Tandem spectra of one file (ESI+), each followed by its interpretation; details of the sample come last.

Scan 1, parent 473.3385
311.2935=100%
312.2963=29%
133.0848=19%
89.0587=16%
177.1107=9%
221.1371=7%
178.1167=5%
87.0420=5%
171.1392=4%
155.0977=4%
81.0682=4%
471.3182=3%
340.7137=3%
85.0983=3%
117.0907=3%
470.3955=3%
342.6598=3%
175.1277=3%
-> [M+Na]+ of C31H46O2; a weak lead is Phylloquinone, CC(=CCC1=C(C)C(=O)c2ccccc2C1=O)CCCC(C)CCCC(C)CCCC(C)C or something close to it. This scan alone may not settle the call. Estimated probability 0.54. Retention 475 s.
Peaks:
  m/z 311.2935 C20H39O2+
Chance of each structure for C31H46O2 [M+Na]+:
  Phylloquinone, CC(=CCC1=C(C)C(=O)c2ccccc2C1=O)CCCC(C)CCCC(C)CCCC(C)C 54%
  not listed 46%

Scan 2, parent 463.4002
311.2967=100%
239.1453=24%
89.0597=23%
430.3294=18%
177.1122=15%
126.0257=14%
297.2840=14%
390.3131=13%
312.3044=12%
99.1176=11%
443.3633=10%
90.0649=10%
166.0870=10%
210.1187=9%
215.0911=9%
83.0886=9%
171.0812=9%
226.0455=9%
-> Composition C26H55O6+; not identified further. This scan alone may not settle the call. Much of the strong signal is not assigned to this ion. Retention 476 s.

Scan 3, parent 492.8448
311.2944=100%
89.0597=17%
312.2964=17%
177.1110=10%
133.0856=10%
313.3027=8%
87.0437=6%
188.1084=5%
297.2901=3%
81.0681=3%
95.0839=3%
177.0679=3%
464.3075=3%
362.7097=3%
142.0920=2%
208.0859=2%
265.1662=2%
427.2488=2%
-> Fragments with one fitting formula: 89.0597 C4H9O2+, 87.0437 C4H7O2+. Possible markers: 89.0597 (polyethylene glycol unit). No confident formula. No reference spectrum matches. Retention 476 s.

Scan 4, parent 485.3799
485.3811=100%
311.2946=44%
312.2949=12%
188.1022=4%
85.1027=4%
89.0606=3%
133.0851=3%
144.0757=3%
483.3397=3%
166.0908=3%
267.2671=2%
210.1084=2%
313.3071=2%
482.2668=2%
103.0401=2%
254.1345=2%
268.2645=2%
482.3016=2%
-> Best ion formula, uncertain: C28H53O6+. This scan alone may not settle the call. Estimated probability 0.81. Retention 476 s.
Peaks:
  m/z 267.2671 C18H35O+
  m/z 311.2946 C20H39O2+
  m/z 313.3071 C20H41O2+
  m/z 485.3811 precursor
Chance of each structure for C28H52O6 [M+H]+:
  C=C(C)C(=O)OCCOCCOCCOC(=O)CCCCCCCCCCCCCCCCC 15%
  not listed 85%

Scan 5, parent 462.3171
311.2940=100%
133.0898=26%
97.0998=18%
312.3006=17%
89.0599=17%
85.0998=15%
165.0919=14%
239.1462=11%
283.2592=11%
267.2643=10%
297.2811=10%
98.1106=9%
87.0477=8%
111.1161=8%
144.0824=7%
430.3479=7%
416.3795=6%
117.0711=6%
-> Best ion formula, uncertain: C27H44NO5+. This scan alone may not settle the call. Estimated probability 0.81. Retention 477 s.
Peaks:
  m/z 85.0998 C6H13+
  m/z 97.0998 C7H13+
  m/z 111.1161 C8H15+
  m/z 267.2643 C18H35O+
  m/z 283.2592 C18H35O2+
  m/z 311.2940 C20H39O2+
Chance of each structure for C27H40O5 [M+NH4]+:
  Nummularogenin, CC1CCC2(OC1)OC1CC3C4CCC5CC(O)C(=O)CC5(C)C4CC(=O)C3(C)C1C2C 7%
  CC1CCC2(OC1)OC1CC3C4CCC5CC(O)CCC5(C)C4C(=O)C(=O)C3(C)C1C2C 6%
  Kammogenin, CC1CCC2(OC1)OC1CC3C4CC=C5CC(O)C(O)CC5(C)C4CC(=O)C3(C)C1C2C 5%
  CC1COC2(OC3CC4C5CCC6CC(O)CCC6(C)C5CC(=O)C4(C)C3C2C)C(=O)C1 3%
  not listed 79%

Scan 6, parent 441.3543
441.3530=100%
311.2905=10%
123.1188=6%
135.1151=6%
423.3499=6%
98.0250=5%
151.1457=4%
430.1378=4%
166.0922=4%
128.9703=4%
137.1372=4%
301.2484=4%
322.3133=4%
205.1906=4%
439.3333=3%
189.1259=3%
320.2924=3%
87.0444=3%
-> Best ion formula, uncertain: C26H49O5+. This scan alone may not settle the call. Retention 477 s.

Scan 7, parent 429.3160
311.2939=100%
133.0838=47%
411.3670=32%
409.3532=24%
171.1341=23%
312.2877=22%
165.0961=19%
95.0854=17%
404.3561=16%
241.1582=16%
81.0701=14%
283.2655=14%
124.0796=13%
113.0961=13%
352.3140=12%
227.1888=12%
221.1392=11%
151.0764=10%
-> Fragments with one fitting formula: 95.0854 C7H11+, 81.0701 C6H9+. No confident formula. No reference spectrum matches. Retention 479 s.

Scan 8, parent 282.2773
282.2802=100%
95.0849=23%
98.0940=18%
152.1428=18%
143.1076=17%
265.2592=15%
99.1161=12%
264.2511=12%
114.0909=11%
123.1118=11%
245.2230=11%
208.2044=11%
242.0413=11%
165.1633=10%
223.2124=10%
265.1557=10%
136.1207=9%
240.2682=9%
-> Best ion formula, uncertain: C18H36NO+. Retention 480 s.

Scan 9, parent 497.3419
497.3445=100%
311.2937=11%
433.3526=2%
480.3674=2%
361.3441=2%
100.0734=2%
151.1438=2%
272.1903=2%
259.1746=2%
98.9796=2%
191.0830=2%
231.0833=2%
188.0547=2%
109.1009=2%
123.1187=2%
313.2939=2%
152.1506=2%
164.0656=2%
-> Best ion formula, uncertain: C26H50NaO7+. Another ion of the same compound would help confirm this. Estimated probability 0.83. Retention 483 s.
Peaks:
  m/z 109.1009 C8H13+
  m/z 311.2937 C20H39O2+
  m/z 433.3526 C24H49O6+ (loss of C2HNaO)
  m/z 497.3445 precursor

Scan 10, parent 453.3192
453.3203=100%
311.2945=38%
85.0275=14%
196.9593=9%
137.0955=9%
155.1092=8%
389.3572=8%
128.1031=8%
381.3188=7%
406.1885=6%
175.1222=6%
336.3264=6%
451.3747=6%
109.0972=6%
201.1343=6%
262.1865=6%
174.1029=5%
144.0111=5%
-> Best ion formula, uncertain: C26H45O6+. This scan alone may not settle the call. Retention 483 s.

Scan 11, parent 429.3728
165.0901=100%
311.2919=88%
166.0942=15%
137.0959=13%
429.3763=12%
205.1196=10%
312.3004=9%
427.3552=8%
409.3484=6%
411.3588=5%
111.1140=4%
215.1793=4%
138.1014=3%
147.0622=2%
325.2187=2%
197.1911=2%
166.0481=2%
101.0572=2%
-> Best ion formula, uncertain: C29H49O2+. This scan alone may not settle the call. Estimated probability 0.87. Retention 484 s.
Peaks:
  m/z 137.0959 C9H13O+
  m/z 165.0901 C10H13O2+
  m/z 205.1196 C13H17O2+
  m/z 311.2919 C20H39O2+
  m/z 411.3588 C29H47O+ (loss of H2O)

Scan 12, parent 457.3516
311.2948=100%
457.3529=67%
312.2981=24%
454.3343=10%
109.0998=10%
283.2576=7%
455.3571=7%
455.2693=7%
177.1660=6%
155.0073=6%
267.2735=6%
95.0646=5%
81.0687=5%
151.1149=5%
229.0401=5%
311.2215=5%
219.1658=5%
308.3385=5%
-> Best ion formula, uncertain: C26H49O6+. This scan alone may not settle the call. Estimated probability 0.88. Retention 484 s.
Peaks:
  m/z 81.0687 C6H9+
  m/z 109.0998 C8H13+
  m/z 311.2215 C18H31O4+
  m/z 311.2948 C20H39O2+
  m/z 457.3529 precursor

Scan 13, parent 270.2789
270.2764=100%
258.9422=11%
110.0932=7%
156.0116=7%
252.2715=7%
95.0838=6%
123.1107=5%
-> Composition C17H36NO+; not identified further. This scan alone may not settle the call. Retention 486 s.

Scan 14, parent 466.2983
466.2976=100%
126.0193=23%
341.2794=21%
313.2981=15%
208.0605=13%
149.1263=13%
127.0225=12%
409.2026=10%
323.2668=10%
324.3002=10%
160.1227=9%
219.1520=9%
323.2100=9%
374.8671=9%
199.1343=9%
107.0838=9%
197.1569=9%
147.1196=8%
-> [M+H-H2O]+ of C26H45NO5S; a weak lead is Taurolithocholic acid, CC(CCC(=O)NCCS(=O)(=O)O)C1CCC2C3CCC4CC(O)CCC4(C)C3CCC12C or something close to it. Estimated probability 0.62. Retention 487 s.
Peaks:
  m/z 107.0838 C8H11+
  m/z 126.0193 C5H4NO3+
  m/z 147.1196 C8H19S+
  m/z 208.0605 C10H10NO4+
  m/z 341.2794 C24H37O+
  m/z 466.2976 precursor
Chance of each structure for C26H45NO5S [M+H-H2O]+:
  Taurolithocholic acid, CC(CCC(=O)NCCS(=O)(=O)O)C1CCC2C3CCC4CC(O)CCC4(C)C3CCC12C 12%
  not listed 88%

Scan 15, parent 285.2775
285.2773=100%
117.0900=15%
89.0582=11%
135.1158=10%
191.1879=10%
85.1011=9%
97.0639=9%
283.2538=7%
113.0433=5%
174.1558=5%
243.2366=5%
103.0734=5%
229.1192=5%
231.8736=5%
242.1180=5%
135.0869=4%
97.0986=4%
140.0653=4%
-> Likely formula C18H36O2 ([M+H]+, ion C18H37O2+). Likely class: Fatty Acyls. Estimated probability 0.83. Retention 488 s.
Peaks:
  m/z 85.1011 C6H13+
  m/z 97.0639 C6H9O+
  m/z 103.0734 C5H11O2+
  m/z 117.0900 C6H13O2+
  m/z 135.1158 C10H15+
  m/z 285.2773 precursor
Chance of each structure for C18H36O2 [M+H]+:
  7,15-dimethylhexadecanoic acid, CC(C)CCCCCCCC(C)CCCCCC(=O)O 16%
  stearic acid, CCCCCCCCCCCCCCCCCC(=O)O 10%
  ethyl hexadecanoate, CCCCCCCCCCCCCCCC(=O)OCC 3%
  not listed 71%

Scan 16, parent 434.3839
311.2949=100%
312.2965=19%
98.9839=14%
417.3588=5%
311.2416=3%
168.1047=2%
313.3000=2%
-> Composition C24H52NO5+; not identified further. Much of the strong signal is not assigned to this ion. Retention 491 s.

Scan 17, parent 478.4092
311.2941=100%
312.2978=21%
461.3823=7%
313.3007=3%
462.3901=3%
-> Composition C26H56NO6+; not identified further. Much of the strong signal is not assigned to this ion. Retention 492 s.

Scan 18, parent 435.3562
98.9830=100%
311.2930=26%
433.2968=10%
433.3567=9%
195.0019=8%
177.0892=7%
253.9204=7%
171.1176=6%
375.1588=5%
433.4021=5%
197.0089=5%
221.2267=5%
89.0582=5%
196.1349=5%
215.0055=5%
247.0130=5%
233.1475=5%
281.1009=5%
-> [M+H]+ of C24H51O4P; best candidate, uncertain: Tris(2-ethylhexyl)phosphate, CCCCC(CC)COP(=O)(OCC(CC)CCCC)OCC(CC)CCCC. Likely class: Organic phosphoric acids and derivatives. This scan alone may not settle the call. Estimated probability 0.53. Retention 496 s.
Peaks:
  m/z 98.9830 H4O4P+
  m/z 221.2267 C16H29+
Chance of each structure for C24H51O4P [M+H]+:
  Tris(2-ethylhexyl)phosphate, CCCCC(CC)COP(=O)(OCC(CC)CCCC)OCC(CC)CCCC 53%
  trioctyl phosphate, CCCCCCCCOP(=O)(OCCCCCCCC)OCCCCCCCC 6%
  not listed 41%

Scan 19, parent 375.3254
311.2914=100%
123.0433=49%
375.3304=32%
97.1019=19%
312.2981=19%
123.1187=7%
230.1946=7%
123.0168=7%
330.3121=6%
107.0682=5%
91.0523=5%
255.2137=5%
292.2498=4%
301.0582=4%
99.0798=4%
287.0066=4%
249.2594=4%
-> Fragments with one fitting formula: 107.0682 C4H11O3+, 97.1019 C7H13+. No confident formula. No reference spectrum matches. Retention 496 s.

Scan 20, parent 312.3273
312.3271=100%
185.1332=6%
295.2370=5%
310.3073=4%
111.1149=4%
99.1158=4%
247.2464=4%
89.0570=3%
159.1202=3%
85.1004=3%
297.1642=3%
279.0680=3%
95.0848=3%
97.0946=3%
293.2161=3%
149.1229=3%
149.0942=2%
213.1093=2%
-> Best ion formula, uncertain: C20H42NO+. This scan alone may not settle the call. Retention 497 s.

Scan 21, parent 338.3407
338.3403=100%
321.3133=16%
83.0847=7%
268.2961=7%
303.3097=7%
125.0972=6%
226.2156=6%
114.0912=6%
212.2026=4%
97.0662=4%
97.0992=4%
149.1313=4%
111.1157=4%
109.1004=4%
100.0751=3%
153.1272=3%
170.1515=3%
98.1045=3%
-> Tentatively the lipid FA 22:1 amide (C22H43NO, [M+H]+). Estimated probability 0.62. Retention 499 s.
Peaks:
  m/z 83.0847 C6H11+
  m/z 97.0992 C7H13+
  m/z 100.0751 C5H10NO+
  m/z 109.1004 C8H13+
  m/z 111.1157 C8H15+
  m/z 114.0912 C6H12NO+
  m/z 149.1313 C11H17+
  m/z 153.1272 C10H17O+
  m/z 170.1515 C10H20NO+
  m/z 226.2156 C14H28NO+
  m/z 268.2961 C18H38N+ (loss of C4H6O)
  m/z 321.3133 C22H41O+ (loss of NH3)
  m/z 338.3403 precursor

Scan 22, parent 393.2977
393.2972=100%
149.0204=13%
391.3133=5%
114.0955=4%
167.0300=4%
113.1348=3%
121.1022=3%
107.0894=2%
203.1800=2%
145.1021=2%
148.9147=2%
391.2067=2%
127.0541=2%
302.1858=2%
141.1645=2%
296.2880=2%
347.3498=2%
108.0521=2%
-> Best ion formula, uncertain: C24H41O4+. This scan alone may not settle the call. Retention 502 s.

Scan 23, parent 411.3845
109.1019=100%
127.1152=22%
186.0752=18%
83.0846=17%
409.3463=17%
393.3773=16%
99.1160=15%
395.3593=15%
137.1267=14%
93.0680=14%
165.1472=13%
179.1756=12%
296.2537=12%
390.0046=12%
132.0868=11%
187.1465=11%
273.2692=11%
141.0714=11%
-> Composition C26H51O3+; not identified further. This scan alone may not settle the call. Retention 502 s.

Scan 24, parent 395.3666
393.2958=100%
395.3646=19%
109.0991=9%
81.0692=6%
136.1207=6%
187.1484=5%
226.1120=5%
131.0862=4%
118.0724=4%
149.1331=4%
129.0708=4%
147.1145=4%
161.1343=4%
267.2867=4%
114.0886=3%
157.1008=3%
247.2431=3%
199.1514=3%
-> Best ion formula, uncertain: C29H47+. This scan alone may not settle the call. Much of the strong signal is not assigned to this ion. Retention 503 s.

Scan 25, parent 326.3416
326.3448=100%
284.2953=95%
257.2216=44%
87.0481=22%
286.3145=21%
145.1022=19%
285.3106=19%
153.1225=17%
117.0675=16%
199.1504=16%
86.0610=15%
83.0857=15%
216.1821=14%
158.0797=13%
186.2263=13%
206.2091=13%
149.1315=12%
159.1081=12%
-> Mass differences fit C3H6 to 284.2953. Fragments with one fitting formula: 86.0610 C4H8NO+, 83.0857 C6H11+. No confident formula. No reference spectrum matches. Retention 506 s.

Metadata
Species: Homo sapiens
MS platform: maXis impact HD
Study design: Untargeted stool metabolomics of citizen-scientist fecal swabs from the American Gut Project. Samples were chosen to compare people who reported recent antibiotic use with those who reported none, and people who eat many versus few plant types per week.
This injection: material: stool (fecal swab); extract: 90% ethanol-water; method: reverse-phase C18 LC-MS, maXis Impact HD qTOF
Project: American Gut Phase 1 - Metabolomics
MassIVE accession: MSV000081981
